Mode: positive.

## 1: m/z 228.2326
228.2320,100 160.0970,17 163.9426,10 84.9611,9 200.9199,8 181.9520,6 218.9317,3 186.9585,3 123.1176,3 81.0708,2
Likely inorganic or metal-containing ion. It comes off at 2.6 min.

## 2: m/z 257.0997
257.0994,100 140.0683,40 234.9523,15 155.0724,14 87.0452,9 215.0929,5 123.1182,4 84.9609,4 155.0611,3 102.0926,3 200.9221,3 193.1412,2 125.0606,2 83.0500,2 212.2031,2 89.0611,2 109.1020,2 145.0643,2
The ion is C10H18NaO6+. Another ion of the same compound would help confirm this. It comes off at 2.6 min.

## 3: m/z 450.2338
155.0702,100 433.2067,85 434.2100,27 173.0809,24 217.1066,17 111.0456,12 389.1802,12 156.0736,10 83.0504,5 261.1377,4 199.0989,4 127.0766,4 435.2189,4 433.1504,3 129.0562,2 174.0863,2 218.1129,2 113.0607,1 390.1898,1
[M+NH4]+ of C20H32O10, probably 1,4,7,14,17,20-hexaoxacyclohexacosane-8,13,21,26-tetrone, O=C1CCCCC(=O)OCCOCCOC(=O)CCCCC(=O)OCCOCCO1. Class: Carboxylic acids and derivatives. It comes off at 2.6 min.
Assigned peaks: 83.0504 C5H7O+; 111.0456 C6H7O2+; 155.0702 C8H11O3+; 173.0809 C8H13O4+; 217.1066 C10H17O5+; 389.1802 C18H29O9+ loss of C2H7NO; 433.2067 C20H33O10+ loss of NH3
Possible structures for C20H32O10 [M+NH4]+ (probability): 0.74 1,4,7,14,17,20-hexaoxacyclohexacosane-8,13,21,26-tetrone, O=C1CCCCC(=O)OCCOCCOC(=O)CCCCC(=O)OCCOCCO1; 0.26 other

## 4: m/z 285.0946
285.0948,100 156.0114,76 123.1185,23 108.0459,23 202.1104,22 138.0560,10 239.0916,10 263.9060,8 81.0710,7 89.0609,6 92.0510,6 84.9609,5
Tentative composition C11H18NaO7+. Another ion of the same compound would help confirm this. It comes off at 2.6 min.

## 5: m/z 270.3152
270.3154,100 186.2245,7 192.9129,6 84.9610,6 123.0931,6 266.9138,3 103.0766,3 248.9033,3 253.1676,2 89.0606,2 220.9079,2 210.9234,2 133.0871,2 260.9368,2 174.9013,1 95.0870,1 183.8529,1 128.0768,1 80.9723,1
Tentative composition C18H40N+. This scan alone may not settle the call. It comes off at 2.6 min.

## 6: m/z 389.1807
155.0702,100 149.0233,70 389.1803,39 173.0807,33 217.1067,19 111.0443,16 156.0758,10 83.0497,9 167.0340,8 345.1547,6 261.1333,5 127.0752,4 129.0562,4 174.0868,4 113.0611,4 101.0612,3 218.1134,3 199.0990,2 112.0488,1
Tentatively 1,4,7,14,17-pentaoxacyclotricosane-8,13,18,23-tetrone, O=C1CCCCC(=O)OCCOC(=O)CCCCC(=O)OCCOCCO1 (C18H28O9, [M+H]+). It comes off at 2.6 min.
Assigned peaks: 83.0497 C5H7O+; 111.0443 C6H7O2+; 127.0752 C7H11O2+; 129.0562 C6H9O3+; 149.0233 C8H5O3+; 155.0702 C8H11O3+; 167.0340 C8H7O4+; 173.0807 C8H13O4+; 217.1067 C10H17O5+ loss of C8H12O4; 261.1333 C12H21O6+ loss of C6H8O3; 345.1547 C16H25O8+ loss of C2H4O; 389.1803 C18H29O9+ precursor
Possible structures for C18H28O9 [M+H]+ (probability): 0.65 1,4,7,14,17-pentaoxacyclotricosane-8,13,18,23-tetrone, O=C1CCCCC(=O)OCCOC(=O)CCCCC(=O)OCCOCCO1; 0.35 other

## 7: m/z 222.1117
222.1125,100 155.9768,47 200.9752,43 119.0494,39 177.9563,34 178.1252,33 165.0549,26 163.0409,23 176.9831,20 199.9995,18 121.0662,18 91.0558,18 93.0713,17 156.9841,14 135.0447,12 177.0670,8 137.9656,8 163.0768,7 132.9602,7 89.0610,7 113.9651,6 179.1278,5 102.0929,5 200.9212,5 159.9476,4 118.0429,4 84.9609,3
The ion is C12H16NO3+. It comes off at 2.6 min.

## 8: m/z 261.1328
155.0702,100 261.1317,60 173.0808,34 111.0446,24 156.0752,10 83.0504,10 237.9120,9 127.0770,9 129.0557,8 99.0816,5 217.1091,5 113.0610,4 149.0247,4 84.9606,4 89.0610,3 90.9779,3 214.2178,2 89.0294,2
Probably not a sample metabolite as such: magnesium adduct ion, MgC12H19N3O2+. It comes off at 2.6 min.

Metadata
Species: Homo sapiens
Mass spectrometer: Q Exactive
Preparation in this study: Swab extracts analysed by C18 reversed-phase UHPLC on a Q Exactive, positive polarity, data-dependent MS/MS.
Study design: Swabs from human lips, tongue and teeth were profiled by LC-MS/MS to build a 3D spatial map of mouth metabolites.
Method: C18 RP-UHPLC, Q Exactive, positive mode
Material: mouth swab
Study: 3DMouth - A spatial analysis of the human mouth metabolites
